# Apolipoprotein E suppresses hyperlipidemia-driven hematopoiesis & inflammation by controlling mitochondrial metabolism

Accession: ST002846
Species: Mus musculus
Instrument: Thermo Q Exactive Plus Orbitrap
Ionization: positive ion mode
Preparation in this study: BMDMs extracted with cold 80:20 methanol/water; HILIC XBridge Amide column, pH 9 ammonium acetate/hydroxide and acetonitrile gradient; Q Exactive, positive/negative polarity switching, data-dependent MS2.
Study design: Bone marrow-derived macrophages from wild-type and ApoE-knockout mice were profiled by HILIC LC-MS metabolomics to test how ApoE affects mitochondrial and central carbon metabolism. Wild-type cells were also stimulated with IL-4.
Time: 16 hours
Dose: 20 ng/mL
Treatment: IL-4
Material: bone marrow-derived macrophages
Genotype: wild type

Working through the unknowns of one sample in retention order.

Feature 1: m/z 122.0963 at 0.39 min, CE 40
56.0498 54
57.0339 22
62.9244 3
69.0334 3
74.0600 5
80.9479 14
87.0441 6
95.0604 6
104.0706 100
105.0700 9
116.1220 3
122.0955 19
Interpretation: Ion formula C8H12N+; adduct and structure open. The spectrum may be mixed.

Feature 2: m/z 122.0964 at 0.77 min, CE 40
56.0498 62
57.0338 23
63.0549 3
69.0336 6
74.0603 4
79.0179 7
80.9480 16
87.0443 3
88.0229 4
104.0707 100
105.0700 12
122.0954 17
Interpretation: Ion formula C8H12N+; adduct and structure open. The spectrum may be mixed.

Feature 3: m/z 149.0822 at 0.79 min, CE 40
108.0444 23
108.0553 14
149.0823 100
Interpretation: Ion formula probably C7H9N4+.

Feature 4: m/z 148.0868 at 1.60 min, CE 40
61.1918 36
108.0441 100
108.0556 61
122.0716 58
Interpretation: Ion formula probably C8H10N3+. Much of the strong signal is not assigned to this ion.

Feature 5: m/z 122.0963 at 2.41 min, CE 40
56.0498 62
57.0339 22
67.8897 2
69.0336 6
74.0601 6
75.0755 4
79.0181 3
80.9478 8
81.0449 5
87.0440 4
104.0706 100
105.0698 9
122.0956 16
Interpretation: Ion formula C8H12N+; adduct and structure open. The spectrum may be mixed.

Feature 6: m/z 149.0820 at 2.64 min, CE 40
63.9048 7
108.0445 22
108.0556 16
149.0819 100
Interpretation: Ion formula probably C7H9N4+.

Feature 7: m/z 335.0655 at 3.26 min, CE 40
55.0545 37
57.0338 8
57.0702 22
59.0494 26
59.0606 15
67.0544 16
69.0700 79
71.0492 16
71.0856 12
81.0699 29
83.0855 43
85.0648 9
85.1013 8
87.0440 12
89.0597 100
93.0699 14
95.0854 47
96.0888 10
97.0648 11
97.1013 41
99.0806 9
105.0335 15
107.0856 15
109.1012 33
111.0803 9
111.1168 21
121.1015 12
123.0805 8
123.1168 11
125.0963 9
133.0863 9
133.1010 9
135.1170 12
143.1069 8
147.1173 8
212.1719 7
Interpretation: Low-mass fragments fit 143.1069 C8H15O2+, 133.1010 C10H13+, 133.0863 C6H13O3+, 125.0963 C8H13O+, 123.1168 C9H15+, 121.1015 C9H13+, 111.1168 C8H15+, 109.1012 C8H13+, 107.0856 C8H11+, 99.0806 C6H11O+, 97.1013 C7H13+, 95.0854 C7H11+, 93.0699 C7H9+, 89.0597 C4H9O2+, 87.0440 C4H7O2+, 85.1013 C6H13+, 83.0855 C6H11+, 81.0699 C6H9+, 71.0856 C5H11+, 69.0700 C5H9+, 67.0544 C5H7+, 59.0606 C2H7N2+, 59.0494 C3H7O+, 57.0702 C4H9+, 57.0338 C3H5O+, 55.0545 C4H7+. Candidate ion formulas, none certain: C10H15N4O7S+ (score 0.43, explains 100%). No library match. The spectrum may be mixed.

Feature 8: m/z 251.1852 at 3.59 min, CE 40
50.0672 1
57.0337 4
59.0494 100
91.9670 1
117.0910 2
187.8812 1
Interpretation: [M+H]+ of C12H26O5; best candidate, uncertain: Tetrapropylene glycol, CC(O)COC(C)COC(C)COC(C)CO. Class: Organooxygen compounds.
Fragment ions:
- 57.0337: C3H5O+ (loss of C9H22O4)
- 59.0494: C3H7O+ (loss of C9H20O4)
Possible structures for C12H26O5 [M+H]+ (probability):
- 0.52 Tetrapropylene glycol, CC(O)COC(C)COC(C)COC(C)CO
- 0.07 CC(O)COCC(C)OC(C)COCC(C)O
- 0.06 1-[2-[2-(2-hydroxypropoxy)propoxy]propoxy]propan-2-ol, CC(O)COCC(C)OCC(C)OCC(C)O
- 0.04 3-[3-[3-(3-hydroxypropoxy)propoxy]propoxy]propan-1-ol, OCCCOCCCOCCCOCCCO
- 0.31 none of these

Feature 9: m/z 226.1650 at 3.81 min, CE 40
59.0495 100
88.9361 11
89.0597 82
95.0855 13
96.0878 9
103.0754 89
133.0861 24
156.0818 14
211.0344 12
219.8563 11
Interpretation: [M+NH4]+ of C9H20O5, probably COCCOCCOCCOCCO. Class: Organooxygen compounds.
Fragment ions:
- 59.0495: C3H7O+ (loss of C6H17NO4)
- 89.0597: C4H9O2+ (loss of C5H15NO3)
- 95.0855: C7H11+ (loss of C2H13NO5)
- 103.0754: C5H11O2+ from *CCOCCOC
- 133.0861: C6H13O3+ (loss of C3H11NO2)
Possible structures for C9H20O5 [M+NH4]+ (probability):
- 0.80 COCCOCCOCCOCCO
- 0.20 none of these

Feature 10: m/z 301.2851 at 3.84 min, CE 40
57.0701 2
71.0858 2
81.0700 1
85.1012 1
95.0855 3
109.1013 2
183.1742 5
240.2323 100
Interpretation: [M+H]+ of C17H36N2O2; probably lauramidopropyl dimethylamine oxide, CCCCCCCCCCCC(=O)NCCC[N+](C)(C)[O-] or a near isomer.
Fragment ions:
- 183.1742: C12H23O+ (loss of C5H14N2O)
- 240.2323: C15H30NO+ (loss of C2H7NO)
Possible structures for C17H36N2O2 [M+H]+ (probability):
- 0.77 lauramidopropyl dimethylamine oxide, CCCCCCCCCCCC(=O)NCCC[N+](C)(C)[O-]
- 0.23 none of these

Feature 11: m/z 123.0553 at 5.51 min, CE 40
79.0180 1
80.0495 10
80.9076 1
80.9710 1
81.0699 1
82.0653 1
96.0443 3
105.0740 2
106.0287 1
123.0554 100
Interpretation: [M+H]+ of C6H6N2O; a weak lead is Nicotinamide, NC(=O)c1cccnc1 or something close to it.
Fragment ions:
- 79.0180: C5H3O+ (loss of CH4N2)
- 80.0495: C5H6N+ (loss of HNCO)
- 96.0443: C5H6NO+ (loss of HCN)
- 106.0287: C6H4NO+ (loss of NH3)
- 123.0554: precursor
Possible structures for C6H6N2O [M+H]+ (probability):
- 0.44 Nicotinamide, NC(=O)c1cccnc1
- 0.03 Isonicotinamide, NC(=O)c1ccncc1
- 0.53 none of these

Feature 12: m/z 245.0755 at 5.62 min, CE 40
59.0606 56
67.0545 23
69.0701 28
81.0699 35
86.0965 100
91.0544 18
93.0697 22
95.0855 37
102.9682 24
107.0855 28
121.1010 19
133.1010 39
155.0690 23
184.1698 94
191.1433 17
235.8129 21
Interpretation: Low-mass fragments fit 93.0697 C7H9+, 91.0544 C7H7+, 86.0965 C5H12N+, 67.0545 C5H7+, 59.0606 C2H7N2+. No formula scored well. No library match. The spectrum may be mixed.

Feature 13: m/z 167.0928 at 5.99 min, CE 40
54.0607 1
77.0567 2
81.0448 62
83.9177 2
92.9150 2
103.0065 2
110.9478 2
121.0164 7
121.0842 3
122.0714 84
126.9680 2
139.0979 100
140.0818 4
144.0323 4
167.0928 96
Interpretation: [M+H]+ of C7H10N4O; best candidate, uncertain: 4-amino-5-formamidomethyl-2-methylpyrimidine, Cc1ncc(CNC=O)c(N)n1.
Fragment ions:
- 81.0448: C4H5N2+ (loss of C3H6N2O)
- 122.0714: C6H8N3+ (loss of CH3NO)
- 139.0979: C6H11N4+ (loss of CO)
- 140.0818: C6H10N3O+ (loss of HCN)
- 167.0928: precursor
Possible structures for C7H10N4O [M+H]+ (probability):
- 0.65 4-amino-5-formamidomethyl-2-methylpyrimidine, Cc1ncc(CNC=O)c(N)n1
- 0.35 none of these

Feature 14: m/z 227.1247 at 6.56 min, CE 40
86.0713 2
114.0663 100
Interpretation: Ion formula C8H15N6O2+; adduct and structure open.
Fragment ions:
- 114.0663: C4H8N3O+ (loss of C4H7N3O)

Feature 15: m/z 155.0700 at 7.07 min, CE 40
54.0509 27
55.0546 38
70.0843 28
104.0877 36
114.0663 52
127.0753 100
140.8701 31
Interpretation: Ion formula probably C8H11O3+. The spectrum may be mixed.

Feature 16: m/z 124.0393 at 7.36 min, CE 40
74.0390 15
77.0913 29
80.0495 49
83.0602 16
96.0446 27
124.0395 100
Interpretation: [M+H]+ of C6H5NO2; probably nicotinic acid, O=C(O)c1cccnc1 or a near isomer. Class: Pyridines and derivatives. The spectrum may be mixed.
Fragment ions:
- 80.0495: C5H6N+ (loss of CO2)
- 96.0446: C5H6NO+ (loss of CO)
- 124.0395: precursor
Possible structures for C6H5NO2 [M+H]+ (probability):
- 0.48 nicotinic acid, O=C(O)c1cccnc1
- 0.23 Isonicotinic acid, O=C(O)c1ccncc1
- 0.29 none of these
